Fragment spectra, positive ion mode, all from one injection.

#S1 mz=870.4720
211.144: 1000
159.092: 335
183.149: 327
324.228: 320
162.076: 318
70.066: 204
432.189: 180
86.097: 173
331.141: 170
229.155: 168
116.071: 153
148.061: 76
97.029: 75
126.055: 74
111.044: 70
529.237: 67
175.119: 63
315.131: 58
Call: By mass alone: 148.061 C5H10NO4+, 126.055 C6H8NO2+, 116.071 C5H10NO2+, 111.044 C6H7O2+, 97.029 C5H5O2+, 86.097 C5H12N+, 70.066 C4H8N+. Possible markers: 86.097 (leucine or isoleucine immonium), 70.066 (proline immonium). Observed at 1.2 min.

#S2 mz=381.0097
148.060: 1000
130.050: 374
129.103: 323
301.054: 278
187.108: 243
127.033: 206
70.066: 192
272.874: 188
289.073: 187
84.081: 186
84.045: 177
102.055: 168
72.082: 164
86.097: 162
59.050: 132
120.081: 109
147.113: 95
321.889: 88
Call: Losses from the precursor: SO3 to 301.054. By mass alone: 130.050 C5H8NO3+, 129.103 C6H13N2O+, 120.081 C8H10N+, 102.055 C4H8NO2+, 86.097 C5H12N+, 84.081 C5H10N+, 84.045 C4H6NO+, 70.066 C4H8N+. Possible markers: 86.097 (leucine or isoleucine immonium), 84.081 (lysine or pipecolate immonium), 84.045 (glutamate or glutamine fragment). Observed at 1.3 min.

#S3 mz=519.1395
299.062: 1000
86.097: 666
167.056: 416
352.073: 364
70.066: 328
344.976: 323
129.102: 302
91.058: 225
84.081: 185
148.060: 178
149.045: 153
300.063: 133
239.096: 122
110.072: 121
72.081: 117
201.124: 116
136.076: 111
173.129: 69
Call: Reads as siloxane background ion. Confidence 0.95. Observed at 1.3 min.

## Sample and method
Organism: Bathymodiolus gladius
MS platform: Q Exactive
Preparation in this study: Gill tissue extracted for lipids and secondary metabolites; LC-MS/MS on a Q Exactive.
Sample metadata: material: gill tissue
Project: Bathymodiolus comp
MassIVE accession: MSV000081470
